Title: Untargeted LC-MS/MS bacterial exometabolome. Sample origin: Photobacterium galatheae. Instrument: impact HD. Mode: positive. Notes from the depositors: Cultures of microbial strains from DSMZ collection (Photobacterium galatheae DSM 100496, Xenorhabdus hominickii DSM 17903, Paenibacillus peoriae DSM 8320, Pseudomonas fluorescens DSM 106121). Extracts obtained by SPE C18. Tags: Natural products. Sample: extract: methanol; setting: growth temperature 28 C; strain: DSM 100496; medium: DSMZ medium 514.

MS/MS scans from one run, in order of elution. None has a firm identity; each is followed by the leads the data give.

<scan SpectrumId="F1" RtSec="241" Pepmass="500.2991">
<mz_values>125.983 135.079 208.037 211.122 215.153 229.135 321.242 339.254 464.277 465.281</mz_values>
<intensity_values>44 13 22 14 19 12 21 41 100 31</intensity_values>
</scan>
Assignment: Neutral losses: 2 H2O to 464.277.

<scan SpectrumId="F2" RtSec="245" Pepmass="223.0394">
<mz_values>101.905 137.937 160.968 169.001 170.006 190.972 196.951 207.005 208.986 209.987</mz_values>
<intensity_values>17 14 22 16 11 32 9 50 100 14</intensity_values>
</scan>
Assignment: Likely inorganic or metal-containing ion.

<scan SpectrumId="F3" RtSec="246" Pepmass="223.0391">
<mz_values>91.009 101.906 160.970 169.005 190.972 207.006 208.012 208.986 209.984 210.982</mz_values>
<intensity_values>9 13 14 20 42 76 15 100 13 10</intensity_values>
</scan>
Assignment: Likely inorganic or metal-containing ion.

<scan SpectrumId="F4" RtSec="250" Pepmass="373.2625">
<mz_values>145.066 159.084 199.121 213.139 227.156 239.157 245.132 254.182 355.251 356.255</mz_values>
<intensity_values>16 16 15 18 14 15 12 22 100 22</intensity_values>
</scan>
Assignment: Neutral losses: H2O to 355.251.

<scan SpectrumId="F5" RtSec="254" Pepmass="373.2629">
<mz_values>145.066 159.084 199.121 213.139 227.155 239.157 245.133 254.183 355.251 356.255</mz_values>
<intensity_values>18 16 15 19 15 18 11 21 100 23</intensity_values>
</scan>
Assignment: Neutral losses: H2O to 355.251.

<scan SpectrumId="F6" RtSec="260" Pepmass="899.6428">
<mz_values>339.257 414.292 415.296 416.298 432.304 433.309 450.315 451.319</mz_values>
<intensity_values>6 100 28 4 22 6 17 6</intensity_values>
<assignment>"" "" "" "" "" "" "C33H40N+" ""</assignment>
</scan>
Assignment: Ion formula probably C52H87N2O10+. Another ion of the same compound would help confirm this.

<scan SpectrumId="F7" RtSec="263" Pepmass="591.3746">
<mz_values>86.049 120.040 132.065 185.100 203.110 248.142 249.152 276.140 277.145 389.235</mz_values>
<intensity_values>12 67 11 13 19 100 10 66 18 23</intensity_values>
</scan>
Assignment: Small ions: 132.065 C5H10NO3+.

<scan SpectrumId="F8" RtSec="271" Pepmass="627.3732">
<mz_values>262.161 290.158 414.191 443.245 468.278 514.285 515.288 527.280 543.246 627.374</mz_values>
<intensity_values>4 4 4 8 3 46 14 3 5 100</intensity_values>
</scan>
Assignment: Unassigned.
